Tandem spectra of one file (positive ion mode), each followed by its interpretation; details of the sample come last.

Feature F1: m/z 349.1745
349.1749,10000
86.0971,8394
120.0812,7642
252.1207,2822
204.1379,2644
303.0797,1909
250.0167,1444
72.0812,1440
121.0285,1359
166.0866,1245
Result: Likely formula C16H26N2O5 ([M+Na]+, ion C16H26N2NaO5+). Likely class: Carboxylic acids and derivatives. This ion alone may not settle the call. Retention 3.4 min.
Fragment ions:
- 349.1749 C16H26N2NaO5+ (precursor)
- 252.1207 C11H19NNaO4+ (C5H7NO lost)
- 204.1379 C13H18NO+
- 166.0866 C9H12NO2+
- 121.0285 C7H5O2+
- 120.0812 C8H10N+
- 86.0971 C5H12N+
- 72.0812 C4H10N+

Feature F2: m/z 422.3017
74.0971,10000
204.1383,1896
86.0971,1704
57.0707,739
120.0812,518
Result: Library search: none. Formula: undetermined. Small ions: 120.0812 C8H10N+, 86.0971 C5H12N+. Often a marker: 86.0971 (leucine or isoleucine immonium); isomers are possible. Retention 3.4 min.

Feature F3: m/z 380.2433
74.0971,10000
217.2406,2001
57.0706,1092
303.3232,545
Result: Tentative composition C21H34NO5+. Retention 3.4 min.
Fragment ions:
- 74.0971 C4H12N+
- 57.0706 C4H9+

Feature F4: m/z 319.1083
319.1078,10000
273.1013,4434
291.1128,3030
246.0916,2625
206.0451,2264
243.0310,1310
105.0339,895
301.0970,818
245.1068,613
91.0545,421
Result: Tentative composition C19H15N2O3+. Retention 3.4 min.

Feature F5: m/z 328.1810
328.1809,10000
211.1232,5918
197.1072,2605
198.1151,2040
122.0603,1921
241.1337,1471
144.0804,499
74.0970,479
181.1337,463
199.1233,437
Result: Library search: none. Formula candidates: C22H22N3+ (59% of fragment height). Top candidate: [M+H]+ of C22H21N3. Under C22H22N3+: fragment formulas: 211.1232 C14H15N2+, 199.1233 C13H15N2+, 197.1072 C13H13N2+, 144.0804 C10H10N+, 74.0970 C4H12N+. Retention 3.4 min.

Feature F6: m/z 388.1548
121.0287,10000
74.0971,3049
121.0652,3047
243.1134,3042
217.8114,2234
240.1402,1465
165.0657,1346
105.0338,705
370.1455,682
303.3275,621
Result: Tentative composition C24H22NO4+. Retention 3.4 min.
Fragment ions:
- 370.1455 C24H20NO3+ (H2O lost)
- 121.0652 C8H9O+
- 121.0287 C7H5O2+
- 105.0338 C7H5O+
- 74.0971 C4H12N+

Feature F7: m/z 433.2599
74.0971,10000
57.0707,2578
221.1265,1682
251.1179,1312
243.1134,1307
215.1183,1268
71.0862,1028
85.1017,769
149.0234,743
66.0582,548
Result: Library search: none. Formula: undetermined. Small ions: 85.1017 C6H13+, 71.0862 C5H11+. Retention 3.4 min.

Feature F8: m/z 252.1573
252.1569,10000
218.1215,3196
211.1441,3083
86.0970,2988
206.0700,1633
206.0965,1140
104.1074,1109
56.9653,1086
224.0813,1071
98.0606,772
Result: The ion is C12H23NNaO3+. This ion alone may not settle the call. Retention 3.4 min.

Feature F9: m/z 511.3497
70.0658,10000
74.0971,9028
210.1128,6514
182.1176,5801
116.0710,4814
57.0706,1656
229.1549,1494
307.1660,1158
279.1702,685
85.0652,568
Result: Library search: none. Formula: undetermined. Small ions: 116.0710 C5H10NO2+, 85.0652 C5H9O+. Retention 3.5 min.

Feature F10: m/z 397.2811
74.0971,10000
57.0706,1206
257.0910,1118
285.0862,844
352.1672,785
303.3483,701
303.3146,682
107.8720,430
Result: Tentatively Celiprolol, CCN(CC)C(=O)Nc1ccc(OCC(O)CNC(C)(C)C)c(C(C)=O)c1 (C20H33N3O4, [M+NH4]+). Retention 3.5 min.
Fragment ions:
- 74.0971 C4H12N+
- 57.0706 C4H9+
Ranked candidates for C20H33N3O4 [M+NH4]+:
- Celiprolol, CCN(CC)C(=O)Nc1ccc(OCC(O)CNC(C)(C)C)c(C(C)=O)c1 0.67
- something else 0.33

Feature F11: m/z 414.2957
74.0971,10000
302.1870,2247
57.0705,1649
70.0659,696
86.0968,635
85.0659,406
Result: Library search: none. Formula: undetermined. Small ions: 86.0968 C5H12N+, 57.0705 C4H9+. Retention 3.5 min.

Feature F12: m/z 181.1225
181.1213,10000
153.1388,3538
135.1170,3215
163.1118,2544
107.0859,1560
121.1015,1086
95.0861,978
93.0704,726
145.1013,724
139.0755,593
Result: Tentatively Dihydroactinidiolide, CC1(C)CCCC2(C)OC(=O)C=C12 (C11H16O2, [M+H]+). Retention 3.5 min.
Fragment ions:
- 181.1213 C11H17O2+ (precursor)
- 163.1118 C11H15O+ (H2O lost)
- 145.1013 C11H13+ (2 H2O lost)
- 139.0755 C8H11O2+ (C3H6 lost)
- 135.1170 C10H15+ (CH2O2 lost)
- 121.1015 C9H13+ (C2H4O2 lost)
- 107.0859 C8H11+ (C3H6O2 lost)
- 95.0861 C7H11+ (C4H6O2 lost)
- 93.0704 C7H9+ (C4H8O2 lost)
Ranked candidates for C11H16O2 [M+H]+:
- Dihydroactinidiolide, CC1(C)CCCC2(C)OC(=O)C=C12 0.57
- 2-(3,3-dimethyl-2-bicyclo[2.2.1]heptanylidene)acetic acid, CC1(C)C(=CC(=O)O)C2CCC1C2 0.03
- something else 0.40

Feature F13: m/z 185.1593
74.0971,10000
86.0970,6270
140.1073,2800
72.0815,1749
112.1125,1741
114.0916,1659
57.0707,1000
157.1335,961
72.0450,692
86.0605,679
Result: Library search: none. Formula: undetermined. Retention 3.5 min.

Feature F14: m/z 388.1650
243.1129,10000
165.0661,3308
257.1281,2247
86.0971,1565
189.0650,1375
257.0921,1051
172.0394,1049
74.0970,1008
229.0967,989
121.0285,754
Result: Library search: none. Formula: undetermined. Small ions: 121.0285 C7H5O2+, 74.0970 C4H12N+. Retention 3.5 min.

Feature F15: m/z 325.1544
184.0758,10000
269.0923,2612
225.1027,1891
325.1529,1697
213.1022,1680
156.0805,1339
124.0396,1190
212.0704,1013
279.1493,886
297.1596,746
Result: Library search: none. Formula candidates: C19H21N2O3+ (77% of fragment height). Top candidate: [M+H]+ of C19H20N2O3. Under C19H21N2O3+: assigned ions: 297.1596 C18H21N2O2+, 279.1493 C18H19N2O+, 269.0923 C15H13N2O3+, 225.1027 C14H13N2O+, 213.1022 C13H13N2O+, 212.0704 C13H10NO2+, 184.0758 C12H10NO+, 156.0805 C11H10N+, 124.0396 C6H6NO2+. Neutral losses: C4H8 to 269.0923. Retention 3.5 min.

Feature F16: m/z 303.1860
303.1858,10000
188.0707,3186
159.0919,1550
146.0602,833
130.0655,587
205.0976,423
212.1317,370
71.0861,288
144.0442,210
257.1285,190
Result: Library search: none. Formula: undetermined. Small ions: 159.0919 C10H11N2+, 130.0655 C9H8N+, 71.0861 C5H11+. Often a marker: 159.0919 (tryptophan immonium), 130.0655 (indole methylene); isomers are possible. Retention 3.5 min.

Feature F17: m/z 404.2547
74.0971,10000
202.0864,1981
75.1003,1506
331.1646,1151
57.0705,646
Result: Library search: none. Formula candidates: C22H34N3O4+ (48% of fragment height). Small ions: 74.0971 C4H12N+. Retention 3.6 min.

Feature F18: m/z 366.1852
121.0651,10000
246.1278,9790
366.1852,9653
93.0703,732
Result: Tentative composition C26H24NO+. Retention 3.6 min.
Fragment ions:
- 366.1852 C26H24NO+ (precursor)
- 246.1278 C18H16N+
- 121.0651 C8H9O+
- 93.0703 C7H9+

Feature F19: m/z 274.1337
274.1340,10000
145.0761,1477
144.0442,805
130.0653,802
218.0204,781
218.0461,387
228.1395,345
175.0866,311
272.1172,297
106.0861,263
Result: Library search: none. Formula: undetermined. Retention 3.6 min.

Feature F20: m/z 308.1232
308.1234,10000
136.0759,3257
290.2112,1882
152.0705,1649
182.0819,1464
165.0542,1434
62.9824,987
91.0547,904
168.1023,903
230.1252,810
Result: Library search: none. Formula: undetermined. Small ions: 168.1023 C9H14NO2+, 152.0705 C8H10NO2+, 136.0759 C8H10NO+, 91.0547 C7H7+. Often a marker: 136.0759 (tyrosine immonium), 91.0547 (benzyl or tropylium); isomers are possible. Retention 3.6 min.

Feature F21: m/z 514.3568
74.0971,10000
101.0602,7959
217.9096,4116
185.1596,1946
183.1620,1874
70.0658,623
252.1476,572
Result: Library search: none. Formula: undetermined. Small ions: 101.0602 C5H9O2+, 74.0971 C4H12N+. Retention 3.7 min.

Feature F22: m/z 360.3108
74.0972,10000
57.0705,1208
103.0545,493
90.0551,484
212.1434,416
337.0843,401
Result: Tentative composition C20H42NO4+. Retention 3.7 min.
Fragment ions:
- 103.0545 C8H7+
- 90.0551 C3H8NO2+
- 74.0972 C4H12N+
- 57.0705 C4H9+

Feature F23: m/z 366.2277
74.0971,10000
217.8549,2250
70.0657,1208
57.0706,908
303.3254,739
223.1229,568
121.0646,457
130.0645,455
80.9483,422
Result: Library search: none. Formula candidates: C20H32NO5+ (34% of fragment height). Small ions: 74.0971 C4H12N+, 70.0657 C4H8N+. Retention 3.7 min.

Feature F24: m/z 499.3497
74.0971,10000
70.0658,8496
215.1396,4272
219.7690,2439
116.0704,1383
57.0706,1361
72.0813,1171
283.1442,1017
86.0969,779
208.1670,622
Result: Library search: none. Formula: undetermined. Small ions: 86.0969 C5H12N+, 72.0813 C4H10N+. Retention 3.7 min.

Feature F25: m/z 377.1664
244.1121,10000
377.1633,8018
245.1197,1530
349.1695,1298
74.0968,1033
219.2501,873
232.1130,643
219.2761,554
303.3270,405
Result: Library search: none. Formula candidates: C23H22FN2O2+ (49% of fragment height). Small ions: 74.0968 C4H12N+. Retention 3.7 min.

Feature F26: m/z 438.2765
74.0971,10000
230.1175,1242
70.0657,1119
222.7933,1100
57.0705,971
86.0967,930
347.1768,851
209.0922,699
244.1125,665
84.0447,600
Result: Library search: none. Formula: undetermined. Small ions: 86.0967 C5H12N+, 84.0447 C4H6NO+, 70.0657 C4H8N+. Retention 3.7 min.

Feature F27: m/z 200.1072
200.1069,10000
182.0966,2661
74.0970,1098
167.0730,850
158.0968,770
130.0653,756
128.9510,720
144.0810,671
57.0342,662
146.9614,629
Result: Likely formula C13H13NO ([M+H]+, ion C13H14NO+). Retention 3.7 min.
Fragment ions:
- 200.1069 C13H14NO+ (precursor)
- 182.0966 C13H12N+ (H2O lost)
- 167.0730 C12H9N+•
- 158.0968 C11H12N+ (C2H2O lost)
- 144.0810 C10H10N+ (C3H4O lost)
- 130.0653 C9H8N+ (C4H6O lost)
- 57.0342 C3H5O+
Ranked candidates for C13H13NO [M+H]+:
- 1-(1H-indol-3-yl)pent-1-en-3-one, CCC(=O)C=Cc1c[nH]c2ccccc12 0.38
- 4-(1H-indol-3-yl)-3-methylbut-3-en-2-one, CC(=O)C(C)=Cc1c[nH]c2ccccc12 0.04
- 2-(1H-indol-3-ylmethylidene)butanal, CCC(C=O)=Cc1c[nH]c2ccccc12 0.03
- something else 0.55

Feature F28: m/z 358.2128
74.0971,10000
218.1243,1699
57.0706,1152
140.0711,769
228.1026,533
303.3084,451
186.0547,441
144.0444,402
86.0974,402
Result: Tentative composition C20H28N3O3+. Retention 3.7 min.
Fragment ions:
- 228.1026 C14H14NO2+
- 186.0547 C11H8NO2+
- 144.0444 C9H6NO+
- 140.0711 C7H10NO2+
- 86.0974 C5H12N+
- 74.0971 C4H12N+
- 57.0706 C4H9+

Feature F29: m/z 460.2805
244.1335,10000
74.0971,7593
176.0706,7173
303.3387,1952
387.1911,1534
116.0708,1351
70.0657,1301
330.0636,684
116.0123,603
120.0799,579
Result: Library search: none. Formula: undetermined. Small ions: 116.0708 C5H10NO2+, 70.0657 C4H8N+. Retention 3.7 min.

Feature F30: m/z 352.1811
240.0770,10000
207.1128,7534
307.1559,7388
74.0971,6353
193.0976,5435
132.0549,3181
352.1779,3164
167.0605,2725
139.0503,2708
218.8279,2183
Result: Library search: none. Formula: undetermined. Small ions: 139.0503 C6H7N2O2+. Retention 3.7 min.

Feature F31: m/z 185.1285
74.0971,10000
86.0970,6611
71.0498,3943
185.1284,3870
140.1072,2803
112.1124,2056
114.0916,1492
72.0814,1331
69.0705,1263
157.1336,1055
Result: Likely formula C9H16N2O2 ([M+H]+, ion C9H17N2O2+). Likely class: Carboxylic acids and derivatives. Retention 3.7 min.
Fragment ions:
- 185.1284 C9H17N2O2+ (precursor)
- 157.1336 C8H17N2O+ (CO lost)
- 140.1072 C8H14NO+ (CH3NO lost)
- 114.0916 C6H12NO+ (C3H5NO lost)
- 112.1124 C7H14N+ (C2H3NO2 lost)
- 86.0970 C5H12N+ (C4H5NO2 lost)
- 74.0971 C4H12N+
- 72.0814 C4H10N+
- 71.0498 C4H7O+
- 69.0705 C5H9+

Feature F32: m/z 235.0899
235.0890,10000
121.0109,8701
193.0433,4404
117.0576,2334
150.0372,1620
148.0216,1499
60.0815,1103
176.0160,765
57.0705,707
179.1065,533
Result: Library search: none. Formula candidates: C12H15N2OS+ (57% of fragment height). Top candidate: [M+H]+ of C12H14N2OS. Under C12H15N2OS+: fragment formulas: 193.0433 C9H9N2OS+, 176.0160 C9H6NOS+, 150.0372 C8H8NS+, 148.0216 C8H6NS+, 121.0109 C7H5S+, 60.0815 C3H10N+, 57.0705 C4H9+. Neutral losses: C3H6 to 193.0433. Retention 3.8 min.

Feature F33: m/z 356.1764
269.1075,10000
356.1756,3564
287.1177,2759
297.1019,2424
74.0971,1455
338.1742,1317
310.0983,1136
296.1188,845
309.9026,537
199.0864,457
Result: Tentative composition C23H22N3O+. Retention 3.8 min.
Fragment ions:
- 356.1756 C23H22N3O+ (precursor)
- 296.1188 C20H14N3+ (C3H8O lost)
- 287.1177 C19H15N2O+ (C4H7N lost)
- 269.1075 C19H13N2+ (C4H9NO lost)
- 199.0864 C12H11N2O+
- 74.0971 C4H12N+

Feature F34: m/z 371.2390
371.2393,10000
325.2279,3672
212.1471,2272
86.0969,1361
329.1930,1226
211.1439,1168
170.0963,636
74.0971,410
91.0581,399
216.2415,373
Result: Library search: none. Formula: undetermined. Neutral losses: C3H6 to 329.1930. Small ions: 86.0969 C5H12N+. Often a marker: 86.0969 (leucine or isoleucine immonium); isomers are possible. Retention 3.8 min.

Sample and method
Organism or sample type: Bacillus subtilis
Treatment: sulfadimethoxine
Data set: ChemProp2-Xenobiotic Metabolism
MassIVE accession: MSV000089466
